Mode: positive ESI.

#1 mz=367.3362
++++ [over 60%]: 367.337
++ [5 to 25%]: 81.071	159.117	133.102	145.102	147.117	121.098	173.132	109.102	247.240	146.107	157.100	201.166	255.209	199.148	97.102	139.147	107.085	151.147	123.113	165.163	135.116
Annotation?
Fragment formulas: 159.117 C12H15+, 147.117 C11H15+, 145.102 C11H13+, 81.071 C6H9+. The ion is C27H43+. Eluted at 7.8 min.

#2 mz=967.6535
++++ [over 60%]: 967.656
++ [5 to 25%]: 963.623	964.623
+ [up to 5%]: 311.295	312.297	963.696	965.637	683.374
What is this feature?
Tentative composition C48H96NaO17+. This ion alone may not settle the call. Eluted at 7.8 min.

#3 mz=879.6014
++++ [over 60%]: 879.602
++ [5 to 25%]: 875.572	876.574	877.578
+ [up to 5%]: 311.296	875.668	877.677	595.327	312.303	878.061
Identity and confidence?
Tentative composition C44H88NaO15+. This ion alone may not settle the call. Eluted at 7.8 min.

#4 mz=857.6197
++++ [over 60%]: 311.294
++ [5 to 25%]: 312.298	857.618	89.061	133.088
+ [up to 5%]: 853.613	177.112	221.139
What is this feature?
Tentative composition C44H89O15+. This ion alone may not settle the call. Eluted at 7.8 min.

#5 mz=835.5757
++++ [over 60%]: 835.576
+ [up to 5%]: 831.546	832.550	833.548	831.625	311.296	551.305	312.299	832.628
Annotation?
Tentative composition C42H84NaO14+. This ion alone may not settle the call. Eluted at 7.8 min.

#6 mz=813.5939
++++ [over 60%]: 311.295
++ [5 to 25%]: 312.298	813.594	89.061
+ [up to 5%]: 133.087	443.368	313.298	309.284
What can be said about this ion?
Tentatively CCCCCCCCCCCCCCCCCC(=O)OCCOCCOCCOCCOCCOCCOCCOCCOCCOCCOCCOCCO or a related isomer (C42H84O14, [M+H]+). Likely class: Fatty Acyls. Eluted at 7.8 min.
Possible structures for C42H84O14 [M+H]+ (probability): CCCCCCCCCCCCCCCCCC(=O)OCCOCCOCCOCCOCCOCCOCCOCCOCCOCCOCCOCCO 0.68 | something else 0.32

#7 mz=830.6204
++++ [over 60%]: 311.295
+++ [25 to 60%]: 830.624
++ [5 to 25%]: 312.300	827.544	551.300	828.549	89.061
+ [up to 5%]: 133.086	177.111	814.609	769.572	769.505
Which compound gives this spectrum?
Tentatively CCCCCCCCCCCCCCCCCC(=O)OCCOCCOCCOCCOCCOCCOCCOCCOCCOCCOCCOCCO or a related isomer (C42H84O14, [M+NH4]+). This scan alone may not settle the call. Eluted at 7.8 min.
Possible structures for C42H84O14 [M+NH4]+ (probability): CCCCCCCCCCCCCCCCCC(=O)OCCOCCOCCOCCOCCOCCOCCOCCOCCOCCOCCOCCO 0.62 | something else 0.38

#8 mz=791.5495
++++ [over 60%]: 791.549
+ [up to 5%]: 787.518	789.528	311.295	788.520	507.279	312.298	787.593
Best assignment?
Tentative composition C40H80NaO13+. Eluted at 7.8 min.

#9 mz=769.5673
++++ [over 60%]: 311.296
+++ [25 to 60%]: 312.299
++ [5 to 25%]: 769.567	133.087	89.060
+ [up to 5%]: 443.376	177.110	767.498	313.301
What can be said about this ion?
The ion is C40H81O13+. This scan alone may not settle the call. Eluted at 7.8 min.

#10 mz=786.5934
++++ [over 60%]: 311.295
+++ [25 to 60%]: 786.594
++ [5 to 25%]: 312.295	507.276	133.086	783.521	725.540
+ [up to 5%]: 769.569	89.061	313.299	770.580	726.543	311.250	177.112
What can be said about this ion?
Tentatively CCCCCCCCCCCCCCCCCC(=O)OCCOCCOCCOCCOCCOCCOCCOCCOCCOCCOCCO or a related isomer (C40H80O13, [M+NH4]+). Eluted at 7.9 min.
Possible structures for C40H80O13 [M+NH4]+ (probability): CCCCCCCCCCCCCCCCCC(=O)OCCOCCOCCOCCOCCOCCOCCOCCOCCOCCOCCO 0.65 | something else 0.35

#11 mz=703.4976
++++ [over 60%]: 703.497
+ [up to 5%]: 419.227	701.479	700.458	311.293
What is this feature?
Tentative composition C36H72NaO11+. This scan alone may not settle the call. Eluted at 7.9 min.

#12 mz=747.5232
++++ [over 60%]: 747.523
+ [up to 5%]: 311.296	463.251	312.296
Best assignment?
Tentatively CCCCCCCCCCCCCCCCCC(=O)OCCOCCOCCOCCOCCOCCOCCOCCOCCOCCO or a related isomer (C38H76O12, [M+Na]+). Eluted at 7.9 min.
Possible structures for C38H76O12 [M+Na]+ (probability): CCCCCCCCCCCCCCCCCC(=O)OCCOCCOCCOCCOCCOCCOCCOCCOCCOCCO 0.51 | something else 0.49

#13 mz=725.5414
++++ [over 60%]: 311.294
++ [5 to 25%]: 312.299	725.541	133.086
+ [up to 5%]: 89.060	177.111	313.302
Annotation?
Main product ions: 311.294 C20H39O2+, 133.086 C6H13O3+. Tentatively CCCCCCCCCCCCCCCCCC(=O)OCCOCCOCCOCCOCCOCCOCCOCCOCCOCCO or a related isomer (C38H76O12, [M+H]+). Eluted at 7.9 min.
Possible structures for C38H76O12 [M+H]+ (probability): CCCCCCCCCCCCCCCCCC(=O)OCCOCCOCCOCCOCCOCCOCCOCCOCCOCCO 0.58 | something else 0.42

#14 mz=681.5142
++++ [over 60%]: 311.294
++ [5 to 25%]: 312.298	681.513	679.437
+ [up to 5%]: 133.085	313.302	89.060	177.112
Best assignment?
Tentatively CCCCCCCCCCCCCCCCCC(=O)OCCOCCOCCOCCOCCOCCOCCOCCOCCO or a related isomer (C36H72O11, [M+H]+). Eluted at 7.9 min.
Possible structures for C36H72O11 [M+H]+ (probability): CCCCCCCCCCCCCCCCCC(=O)OCCOCCOCCOCCOCCOCCOCCOCCOCCO 0.67 | something else 0.33

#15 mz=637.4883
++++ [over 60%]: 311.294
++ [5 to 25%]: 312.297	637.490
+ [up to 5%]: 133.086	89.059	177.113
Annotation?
Tentatively CCCCCCCCCCCCCCCCCC(=O)OCCOCCOCCOCCOCCOCCOCCOCCO or a related isomer (C34H68O10, [M+H]+). Eluted at 7.9 min.
Possible structures for C34H68O10 [M+H]+ (probability): CCCCCCCCCCCCCCCCCC(=O)OCCOCCOCCOCCOCCOCCOCCOCCO 0.64 | something else 0.36

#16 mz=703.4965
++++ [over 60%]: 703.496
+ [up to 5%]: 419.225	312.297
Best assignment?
Likely formula C36H72O11 ([M+Na]+, ion C36H72NaO11+). This scan alone may not settle the call. Eluted at 7.9 min.
Possible structures for C36H72O11 [M+Na]+ (probability): CCCCCCCCCCCCCCCCCC(=O)OCCOCCOCCOCCOCCOCCOCCOCCOCCO 0.43 | something else 0.57

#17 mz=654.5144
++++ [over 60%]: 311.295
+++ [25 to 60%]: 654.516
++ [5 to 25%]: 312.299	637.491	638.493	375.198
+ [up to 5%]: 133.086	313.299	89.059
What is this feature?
Fragment formulas: 637.491 C34H69O10+, 311.295 C20H39O2+. [M+NH4]+ of C34H68O10; probably CCCCCCCCCCCCCCCCCC(=O)OCCOCCOCCOCCOCCOCCOCCOCCO or a near isomer. Likely class: Fatty Acyls. Eluted at 7.9 min.
Possible structures for C34H68O10 [M+NH4]+ (probability): CCCCCCCCCCCCCCCCCC(=O)OCCOCCOCCOCCOCCOCCOCCOCCO 0.72 | something else 0.28

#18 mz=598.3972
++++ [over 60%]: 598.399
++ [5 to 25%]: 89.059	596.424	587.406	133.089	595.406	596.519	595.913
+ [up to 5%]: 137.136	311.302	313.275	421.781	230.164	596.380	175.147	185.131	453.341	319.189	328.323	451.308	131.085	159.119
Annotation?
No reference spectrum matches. Formula: undetermined. Small ions: 131.085 C10H11+, 89.059 C4H9O2+. Eluted at 8.1 min.

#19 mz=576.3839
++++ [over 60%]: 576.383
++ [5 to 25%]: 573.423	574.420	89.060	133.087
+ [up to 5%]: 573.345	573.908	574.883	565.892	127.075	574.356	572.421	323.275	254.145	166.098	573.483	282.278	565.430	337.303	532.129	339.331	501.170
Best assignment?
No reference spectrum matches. Formula: undetermined. Small ions: 166.098 C8H12N3O+, 89.060 C4H9O2+. Eluted at 8.1 min.

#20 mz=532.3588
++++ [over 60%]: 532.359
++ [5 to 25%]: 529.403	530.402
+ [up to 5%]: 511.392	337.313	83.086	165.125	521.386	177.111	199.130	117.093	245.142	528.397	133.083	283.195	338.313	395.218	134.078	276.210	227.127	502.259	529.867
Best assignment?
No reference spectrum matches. Formula: undetermined. Eluted at 8.1 min.

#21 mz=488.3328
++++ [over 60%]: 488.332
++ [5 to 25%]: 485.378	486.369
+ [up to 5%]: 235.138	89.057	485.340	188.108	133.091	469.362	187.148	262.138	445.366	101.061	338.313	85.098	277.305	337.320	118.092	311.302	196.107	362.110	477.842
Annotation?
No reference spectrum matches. Formula: undetermined. Eluted at 8.1 min.

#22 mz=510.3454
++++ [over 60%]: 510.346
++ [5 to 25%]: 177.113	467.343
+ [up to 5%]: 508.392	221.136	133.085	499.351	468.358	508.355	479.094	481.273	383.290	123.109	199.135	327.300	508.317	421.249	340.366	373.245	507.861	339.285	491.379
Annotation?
Tentative composition C25H54NO5P2+. This scan alone may not settle the call. Eluted at 8.1 min.
